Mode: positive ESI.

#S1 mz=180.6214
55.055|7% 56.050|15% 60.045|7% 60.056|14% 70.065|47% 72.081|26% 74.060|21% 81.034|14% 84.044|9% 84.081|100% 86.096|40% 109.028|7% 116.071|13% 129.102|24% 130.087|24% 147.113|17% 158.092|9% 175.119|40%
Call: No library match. No formula scored well. It comes off at 0.4 min.

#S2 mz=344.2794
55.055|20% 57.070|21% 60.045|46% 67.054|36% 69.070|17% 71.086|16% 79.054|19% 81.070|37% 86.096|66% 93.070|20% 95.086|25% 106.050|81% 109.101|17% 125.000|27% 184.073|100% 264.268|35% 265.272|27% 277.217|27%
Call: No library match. No formula scored well. Fragments with one fitting formula: 109.101 C8H13+, 106.050 C3H8NO3+, 95.086 C7H11+, 93.070 C7H9+, 86.096 C5H12N+, 81.070 C6H9+, 79.054 C6H7+, 71.086 C5H11+, 69.070 C5H9+, 67.054 C5H7+, 60.045 C2H6NO+, 57.070 C4H9+, 55.055 C4H7+. It comes off at 3.1 min.

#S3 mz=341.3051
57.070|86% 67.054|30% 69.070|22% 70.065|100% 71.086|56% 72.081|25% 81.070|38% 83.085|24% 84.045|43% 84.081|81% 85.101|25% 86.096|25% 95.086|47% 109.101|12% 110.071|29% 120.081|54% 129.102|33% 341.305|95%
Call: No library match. No formula scored well. Fragments with one fitting formula: 129.102 C6H13N2O+, 120.081 C8H10N+, 110.071 C5H8N3+, 109.101 C8H13+, 95.086 C7H11+, 86.096 C5H12N+, 85.101 C6H13+, 84.081 C5H10N+, 84.045 C4H6NO+, 83.085 C6H11+, 81.070 C6H9+, 72.081 C4H10N+, 71.086 C5H11+, 70.065 C4H8N+, 69.070 C5H9+, 67.054 C5H7+, 57.070 C4H9+. It comes off at 1.7 min.

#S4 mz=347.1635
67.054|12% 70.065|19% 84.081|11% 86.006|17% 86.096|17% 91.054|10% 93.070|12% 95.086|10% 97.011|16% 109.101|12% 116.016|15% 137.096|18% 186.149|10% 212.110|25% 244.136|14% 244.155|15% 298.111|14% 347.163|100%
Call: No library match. Tentative formulas, best first: C15H27N2O5S+, score 0.87. If right, neutral C15H26N2O5S, [M+H]+. Under C15H27N2O5S+: fragment formulas: 298.111 C14H20NO4S+, 244.155 C12H22NO4+, 244.136 C12H22NO2S+, 212.110 C11H18NOS+, 186.149 C10H20NO2+, 137.096 C9H13O+, 116.016 C4H6NOS+, 109.101 C8H13+, 97.011 C5H5S+, 95.086 C7H11+, 93.070 C7H9+, 91.054 C7H7+, 86.096 C5H12N+, 86.006 C3H4NS+, 84.081 C5H10N+, 70.065 C4H8N+, 67.054 C5H7+. It comes off at 2.6 min.

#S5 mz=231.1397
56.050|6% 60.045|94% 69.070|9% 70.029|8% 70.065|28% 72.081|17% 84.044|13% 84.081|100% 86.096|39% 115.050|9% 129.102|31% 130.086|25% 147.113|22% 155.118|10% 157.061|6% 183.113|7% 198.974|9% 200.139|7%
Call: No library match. No formula scored well. Fragments with one fitting formula: 155.118 C8H15N2O+, 69.070 C5H9+. It comes off at 0.4 min.

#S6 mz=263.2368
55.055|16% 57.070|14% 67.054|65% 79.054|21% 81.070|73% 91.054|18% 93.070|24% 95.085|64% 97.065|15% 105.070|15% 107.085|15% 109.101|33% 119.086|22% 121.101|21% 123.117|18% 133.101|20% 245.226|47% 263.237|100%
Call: Ion formula C18H31O+; adduct and structure open. Class: Fatty Acyls. (p = 1.00). It comes off at 4.6 min.
Fragment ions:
m/z 55.055 C4H7+
m/z 57.070 C4H9+
m/z 67.054 C5H7+ (C13H24O lost)
m/z 79.054 C6H7+ (C12H24O lost)
m/z 81.070 C6H9+ (C12H22O lost)
m/z 91.054 C7H7+ (C11H24O lost)
m/z 93.070 C7H9+ (C11H22O lost)
m/z 95.085 C7H11+ (C11H20O lost)
m/z 97.065 C6H9O+ (C12H22 lost)
m/z 105.070 C8H9+ (C10H22O lost)
m/z 107.085 C8H11+ (C10H20O lost)
m/z 109.101 C8H13+ (C10H18O lost)
m/z 119.086 C9H11+ (C9H20O lost)
m/z 121.101 C9H13+ (C9H18O lost)
m/z 123.117 C9H15+ (C9H16O lost)
m/z 133.101 C10H13+ (C8H18O lost)
m/z 245.226 C18H29+ (H2O lost)
m/z 263.237 C18H31O+ (precursor)

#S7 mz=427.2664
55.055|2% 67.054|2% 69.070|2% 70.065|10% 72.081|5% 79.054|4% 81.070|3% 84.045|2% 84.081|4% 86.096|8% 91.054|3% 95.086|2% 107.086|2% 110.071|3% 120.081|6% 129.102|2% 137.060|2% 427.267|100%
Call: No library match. Tentative formulas, best first: C19H35N6O5+, score 0.32. Fragments with one fitting formula: 137.060 C8H9O2+, 129.102 C6H13N2O+, 120.081 C8H10N+, 110.071 C5H8N3+, 107.086 C8H11+, 95.086 C7H11+, 91.054 C7H7+, 86.096 C5H12N+, 84.081 C5H10N+, 84.045 C4H6NO+, 81.070 C6H9+, 79.054 C6H7+, 72.081 C4H10N+, 70.065 C4H8N+, 69.070 C5H9+, 67.054 C5H7+, 55.055 C4H7+. It comes off at 2.7 min.

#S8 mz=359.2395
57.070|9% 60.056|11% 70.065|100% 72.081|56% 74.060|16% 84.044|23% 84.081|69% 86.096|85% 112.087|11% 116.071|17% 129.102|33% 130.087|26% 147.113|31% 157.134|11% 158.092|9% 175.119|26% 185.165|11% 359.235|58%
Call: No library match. Tentative formulas, best first: C15H31N6O4+, score 0.64. If right, neutral C15H30N6O4, [M+H]+. Under C15H31N6O4+: peaks explained: 185.165 C10H21N2O+, 175.119 C6H15N4O2+, 158.092 C6H12N3O2+, 157.134 C8H17N2O+, 147.113 C6H15N2O2+, 130.087 C6H12NO2+, 129.102 C6H13N2O+, 116.071 C5H10NO2+, 112.087 C5H10N3+, 86.096 C5H12N+, 84.081 C5H10N+, 84.044 C4H6NO+, 74.060 C3H8NO+, 72.081 C4H10N+, 70.065 C4H8N+, 57.070 C4H9+. It comes off at 0.6 min.

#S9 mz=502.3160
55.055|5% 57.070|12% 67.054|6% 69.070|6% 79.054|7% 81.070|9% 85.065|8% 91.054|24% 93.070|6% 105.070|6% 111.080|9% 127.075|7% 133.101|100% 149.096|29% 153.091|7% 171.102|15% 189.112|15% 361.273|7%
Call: Likely CCCc1ccc(C2OC(C(O)CO)C3OC(c4ccc(CCC)cc4)OC(CCC)C3O2)cc1 (C29H40O6, [M+NH4]+). Class: Benzene and substituted derivatives. (p = 0.80). It comes off at 3.2 min.
Fragment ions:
m/z 55.055 C4H7+
m/z 57.070 C4H9+
m/z 67.054 C5H7+
m/z 69.070 C5H9+
m/z 79.054 C6H7+
m/z 81.070 C6H9+
m/z 85.065 C5H9O+
m/z 91.054 C7H7+ benzyl/tropylium
m/z 93.070 C7H9+
m/z 105.070 C8H9+
m/z 111.080 C7H11O+
m/z 127.075 C7H11O2+
m/z 133.101 C10H13+
m/z 149.096 C10H13O+
m/z 153.091 C9H13O2+
m/z 171.102 C9H15O3+
m/z 189.112 C9H17O4+
m/z 361.273 C23H37O3+ (C6H7NO3 lost)
Structure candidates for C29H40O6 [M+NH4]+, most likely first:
CCCc1ccc(C2OC(C(O)CO)C3OC(c4ccc(CCC)cc4)OC(CCC)C3O2)cc1, p=0.80
other, p=0.20

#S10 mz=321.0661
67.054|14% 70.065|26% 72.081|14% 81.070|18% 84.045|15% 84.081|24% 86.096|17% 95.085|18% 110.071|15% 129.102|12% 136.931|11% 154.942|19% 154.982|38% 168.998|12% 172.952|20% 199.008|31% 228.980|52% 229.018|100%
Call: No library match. No formula scored well. Fragments with one fitting formula: 110.071 C5H8N3+, 95.085 C7H11+, 86.096 C5H12N+, 84.081 C5H10N+, 84.045 C4H6NO+, 81.070 C6H9+, 72.081 C4H10N+, 70.065 C4H8N+, 67.054 C5H7+. It comes off at 1.4 min.

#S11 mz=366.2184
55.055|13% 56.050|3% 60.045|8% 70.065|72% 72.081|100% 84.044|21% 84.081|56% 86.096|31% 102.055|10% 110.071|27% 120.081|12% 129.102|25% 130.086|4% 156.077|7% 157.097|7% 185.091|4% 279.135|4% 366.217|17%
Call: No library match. Tentative formulas, best first: C22H28N3O2+, score 0.57. If right, neutral C22H27N3O2, [M+H]+. Under C22H28N3O2+: main product ions: 157.097 C7H13N2O2+, 156.077 C6H10N3O2+, 129.102 C6H13N2O+, 120.081 C8H10N+, 110.071 C5H8N3+, 102.055 C4H8NO2+, 86.096 C5H12N+, 84.081 C5H10N+, 84.044 C4H6NO+, 72.081 C4H10N+, 70.065 C4H8N+, 60.045 C2H6NO+, 55.055 C4H7+. It comes off at 1.2 min.

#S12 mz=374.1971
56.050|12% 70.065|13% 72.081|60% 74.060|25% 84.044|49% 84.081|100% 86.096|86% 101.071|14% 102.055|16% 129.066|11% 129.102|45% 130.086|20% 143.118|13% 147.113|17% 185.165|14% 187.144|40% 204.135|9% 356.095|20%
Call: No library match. No formula scored well. Fragments with one fitting formula: 147.113 C6H15N2O2+, 143.118 C7H15N2O+, 130.086 C6H12NO2+, 129.102 C6H13N2O+, 129.066 C5H9N2O2+, 102.055 C4H8NO2+, 101.071 C4H9N2O+, 86.096 C5H12N+, 84.081 C5H10N+, 84.044 C4H6NO+, 74.060 C3H8NO+, 72.081 C4H10N+, 70.065 C4H8N+, 56.050 C3H6N+. It comes off at 0.6 min.

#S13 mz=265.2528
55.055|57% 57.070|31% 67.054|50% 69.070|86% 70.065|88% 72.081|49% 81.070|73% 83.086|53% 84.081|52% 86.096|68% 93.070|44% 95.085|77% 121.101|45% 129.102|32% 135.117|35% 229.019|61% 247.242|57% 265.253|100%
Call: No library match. No formula scored well. Precursor loses H2O to 247.242. Fragments with one fitting formula: 135.117 C10H15+, 121.101 C9H13+, 95.085 C7H11+, 93.070 C7H9+, 83.086 C6H11+, 81.070 C6H9+, 69.070 C5H9+, 67.054 C5H7+, 57.070 C4H9+, 55.055 C4H7+. It comes off at 1.1 min.

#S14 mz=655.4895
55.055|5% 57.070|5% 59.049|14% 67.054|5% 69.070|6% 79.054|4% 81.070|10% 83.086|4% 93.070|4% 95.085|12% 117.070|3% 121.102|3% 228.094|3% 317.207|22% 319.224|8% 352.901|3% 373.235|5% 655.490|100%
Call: Tentative composition C39H68NaO6+. (p = 0.87). It comes off at 3.9 min.
Fragment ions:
m/z 55.055 C4H7+
m/z 57.070 C4H9+
m/z 59.049 C3H7O+
m/z 67.054 C5H7+
m/z 69.070 C5H9+
m/z 79.054 C6H7+
m/z 81.070 C6H9+
m/z 83.086 C6H11+
m/z 93.070 C7H9+
m/z 95.085 C7H11+
m/z 117.070 C9H9+
m/z 121.102 C9H13+
m/z 319.224 C18H32NaO3+
m/z 373.235 C21H34NaO4+
m/z 655.490 C39H68NaO6+ (precursor)

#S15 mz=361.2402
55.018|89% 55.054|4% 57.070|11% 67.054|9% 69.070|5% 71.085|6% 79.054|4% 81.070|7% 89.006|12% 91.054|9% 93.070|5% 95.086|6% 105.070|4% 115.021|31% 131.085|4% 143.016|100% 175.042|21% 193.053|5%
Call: Tentatively methyl 3-(3-dodecoxy-3-oxopropyl)sulfanylpropanoate, CCCCCCCCCCCCOC(=O)CCSCCC(=O)OC or a related isomer (C19H36O4S, [M+H]+). Class: Carboxylic acids and derivatives. (p = 0.66). It comes off at 3.4 min.
Fragment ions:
m/z 55.018 C3H3O+
m/z 55.054 C4H7+
m/z 57.070 C4H9+
m/z 67.054 C5H7+
m/z 69.070 C5H9+
m/z 71.085 C5H11+
m/z 79.054 C6H7+
m/z 81.070 C6H9+
m/z 89.006 C3H5OS+
m/z 91.054 C7H7+
m/z 93.070 C7H9+
m/z 95.086 C7H11+
m/z 105.070 C8H9+
m/z 115.021 C5H7OS+
m/z 143.016 C6H7O2S+
m/z 175.042 C7H11O3S+ (C12H26O lost)
m/z 193.053 C7H13O4S+ (C12H24 lost)
Structure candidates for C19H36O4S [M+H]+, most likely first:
methyl 3-(3-dodecoxy-3-oxopropyl)sulfanylpropanoate, CCCCCCCCCCCCOC(=O)CCSCCC(=O)OC, p=0.66
other, p=0.34

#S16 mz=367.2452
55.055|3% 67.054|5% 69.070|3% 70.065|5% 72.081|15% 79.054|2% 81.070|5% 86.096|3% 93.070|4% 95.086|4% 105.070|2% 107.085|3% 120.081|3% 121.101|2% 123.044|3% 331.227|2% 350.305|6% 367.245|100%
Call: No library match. No formula scored well. Fragments with one fitting formula: 123.044 C7H7O2+, 121.101 C9H13+, 120.081 C8H10N+, 107.085 C8H11+, 105.070 C8H9+, 95.086 C7H11+, 93.070 C7H9+, 86.096 C5H12N+, 81.070 C6H9+, 79.054 C6H7+, 72.081 C4H10N+, 70.065 C4H8N+, 69.070 C5H9+, 67.054 C5H7+, 55.055 C4H7+. It comes off at 2.9 min.

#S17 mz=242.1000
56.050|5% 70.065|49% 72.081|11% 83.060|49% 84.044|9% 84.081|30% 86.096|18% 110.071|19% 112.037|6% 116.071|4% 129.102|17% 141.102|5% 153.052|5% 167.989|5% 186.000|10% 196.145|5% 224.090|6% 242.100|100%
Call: Ion C9H17NNaO5+, likely [M+Na]+ of C9H17NO5; structure open. (p = 0.95). It comes off at 0.6 min.
Fragment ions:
m/z 56.050 C3H6N+ (C6H11NaO5 lost)
m/z 70.065 C4H8N+ (C5H9NaO5 lost)
m/z 72.081 C4H10N+ (C5H7NaO5 lost)
m/z 84.044 C4H6NO+ (C5H11NaO4 lost)
m/z 84.081 C5H10N+ (C4H7NaO5 lost)
m/z 86.096 C5H12N+ (C4H5NaO5 lost)
m/z 112.037 C3H7NNaO2+ (C6H10O3 lost)
m/z 116.071 C5H10NO2+ (C4H7NaO3 lost)
m/z 153.052 C6H10NaO3+ (C3H7NO2 lost)
m/z 224.090 C9H15NNaO4+ (H2O lost)
m/z 242.100 C9H17NNaO5+ (precursor)
Structure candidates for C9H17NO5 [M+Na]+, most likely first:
pantothenic acid, CC(C)(CO)C(O)C(=O)NCCC(=O)O, p=0.18
3-[(2,4-dihydroxy-4-methylpentanoyl)amino]propanoic acid, CC(C)(O)CC(O)C(=O)NCCC(=O)O, p=0.03
other, p=0.79

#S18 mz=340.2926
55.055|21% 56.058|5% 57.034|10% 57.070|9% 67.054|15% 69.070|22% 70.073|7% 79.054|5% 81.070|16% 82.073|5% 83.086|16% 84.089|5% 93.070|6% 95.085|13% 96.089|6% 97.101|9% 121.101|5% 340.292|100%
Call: Likely the lipid MG 18:1 (C21H40O4, [M+H-H2O]+). What was isolated is the M+1 isotope of that ion. (p = 0.86). It comes off at 4.5 min.

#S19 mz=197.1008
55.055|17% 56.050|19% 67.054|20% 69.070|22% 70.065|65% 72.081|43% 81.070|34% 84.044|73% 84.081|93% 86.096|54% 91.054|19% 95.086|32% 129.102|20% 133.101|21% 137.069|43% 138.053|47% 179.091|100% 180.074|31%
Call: Likely Arginine, NC(N)=NCCCC(N)C(=O)O (C6H14N4O2, [M+Na]+). Class: Carboxylic acids and derivatives. (p = 0.75). It comes off at 0.5 min.
Fragment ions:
m/z 55.055 C4H7+ (C2H7N4NaO2 lost)
m/z 56.050 C3H6N+ (C3H8N3NaO2 lost)
m/z 70.065 C4H8N+ (C2H6N3NaO2 lost)
m/z 72.081 C4H10N+ (C2H4N3NaO2 lost)
m/z 84.044 C4H6NO+ (C2H8N3NaO lost)
m/z 84.081 C5H10N+ (CH4N3NaO2 lost)
m/z 86.096 C5H12N+ (CH2N3NaO2 lost)
m/z 129.102 C6H13N2O+ (HN2NaO lost)
m/z 137.069 C5H10N2NaO+ (CH4N2O lost)
m/z 138.053 C5H9NNaO2+ (CH5N3 lost)
m/z 179.091 C6H12N4NaO+ (H2O lost)
m/z 180.074 C6H11N3NaO2+ (NH3 lost)
Structure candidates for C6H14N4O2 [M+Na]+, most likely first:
Arginine, NC(N)=NCCCC(N)C(=O)O, p=0.75
other, p=0.25

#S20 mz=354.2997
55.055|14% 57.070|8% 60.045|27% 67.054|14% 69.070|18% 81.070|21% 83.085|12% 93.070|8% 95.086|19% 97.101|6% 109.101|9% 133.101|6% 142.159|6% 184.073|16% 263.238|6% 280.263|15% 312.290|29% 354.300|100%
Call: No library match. Tentative formulas, best first: C21H40NO3+, score 0.88. Under C21H40NO3+: fragment formulas: 312.290 C19H38NO2+, 280.263 C18H34NO+, 263.238 C18H31O+, 142.159 C9H20N+, 133.101 C10H13+, 109.101 C8H13+, 97.101 C7H13+, 95.086 C7H11+, 93.070 C7H9+, 83.085 C6H11+, 81.070 C6H9+, 69.070 C5H9+, 67.054 C5H7+, 60.045 C2H6NO+, 57.070 C4H9+, 55.055 C4H7+. Precursor loses C2H2O to 312.290, C3H9NO2 to 263.238. It comes off at 3.7 min.

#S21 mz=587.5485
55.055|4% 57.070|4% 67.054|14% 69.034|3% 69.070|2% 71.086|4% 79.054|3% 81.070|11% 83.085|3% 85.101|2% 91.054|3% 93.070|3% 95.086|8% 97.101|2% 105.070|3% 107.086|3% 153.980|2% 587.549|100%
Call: Tentatively N-[2-(hexadecanoylamino)ethyl]octadecanamide, CCCCCCCCCCCCCCCCCC(=O)NCCNC(=O)CCCCCCCCCCCCCCC or a related isomer (C36H72N2O2, [M+Na]+). This ion alone may not settle the call. (p = 0.63). It comes off at 4.5 min.
Fragment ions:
m/z 55.055 C4H7+
m/z 57.070 C4H9+
m/z 67.054 C5H7+
m/z 69.034 C4H5O+
m/z 69.070 C5H9+
m/z 71.086 C5H11+
m/z 79.054 C6H7+
m/z 81.070 C6H9+
m/z 83.085 C6H11+
m/z 85.101 C6H13+
m/z 91.054 C7H7+
m/z 93.070 C7H9+
m/z 95.086 C7H11+
m/z 97.101 C7H13+
m/z 105.070 C8H9+
m/z 107.086 C8H11+
m/z 587.549 C36H72N2NaO2+ (precursor)

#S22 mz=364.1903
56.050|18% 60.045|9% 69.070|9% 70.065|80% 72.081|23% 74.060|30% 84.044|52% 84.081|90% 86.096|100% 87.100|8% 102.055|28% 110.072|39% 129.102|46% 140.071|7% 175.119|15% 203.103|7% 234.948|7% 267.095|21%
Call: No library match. Tentative formulas, best first: C15H30N3O5S+, score 0.24. Fragments with one fitting formula: 140.071 C7H10NO2+, 129.102 C6H13N2O+, 110.072 C5H8N3+, 102.055 C4H8NO2+, 86.096 C5H12N+, 84.081 C5H10N+, 84.044 C4H6NO+, 74.060 C3H8NO+, 72.081 C4H10N+, 70.065 C4H8N+, 69.070 C5H9+, 60.045 C2H6NO+, 56.050 C3H6N+. It comes off at 0.8 min.

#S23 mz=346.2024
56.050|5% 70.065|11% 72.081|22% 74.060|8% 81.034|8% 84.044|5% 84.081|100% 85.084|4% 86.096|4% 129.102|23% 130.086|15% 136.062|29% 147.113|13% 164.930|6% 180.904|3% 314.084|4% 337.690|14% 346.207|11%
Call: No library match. No formula scored well. Fragments with one fitting formula: 136.062 C5H6N5+, 130.086 C6H12NO2+, 129.102 C6H13N2O+, 84.081 C5H10N+, 84.044 C4H6NO+, 81.034 C5H5O+, 74.060 C3H8NO+, 72.081 C4H10N+, 70.065 C4H8N+. It comes off at 0.4 min.

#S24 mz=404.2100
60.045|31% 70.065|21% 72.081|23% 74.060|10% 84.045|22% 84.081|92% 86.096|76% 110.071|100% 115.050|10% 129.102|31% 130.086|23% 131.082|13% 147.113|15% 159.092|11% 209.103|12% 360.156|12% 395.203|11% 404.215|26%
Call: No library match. Tentative formulas, best first: C22H31ClN3O2+, score 0.10. Fragments with one fitting formula: 159.092 C10H11N2+, 147.113 C6H15N2O2+, 131.082 C5H11N2O2+, 130.086 C6H12NO2+, 129.102 C6H13N2O+, 115.050 C4H7N2O2+, 110.071 C5H8N3+, 86.096 C5H12N+, 84.081 C5H10N+, 84.045 C4H6NO+, 74.060 C3H8NO+, 72.081 C4H10N+, 70.065 C4H8N+, 60.045 C2H6NO+. It comes off at 0.7 min.

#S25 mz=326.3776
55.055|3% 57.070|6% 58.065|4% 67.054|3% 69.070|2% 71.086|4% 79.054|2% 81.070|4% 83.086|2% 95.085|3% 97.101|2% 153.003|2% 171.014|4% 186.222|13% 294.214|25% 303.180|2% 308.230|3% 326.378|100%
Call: Tentative composition C22H48N+. It comes off at 3.1 min.

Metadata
Sample origin: Mus musculus
MS platform: Q Exactive
Sample: treatment: uninfected control; health: healthy; time: 89 days post infection; setting: 7.5 cm from anus; method: reverse phase C8, positive ESI, Q Exactive Plus, ddMS2; material: large intestine tissue
Data set: Mice GIMap Large-Intestine Positive
MassIVE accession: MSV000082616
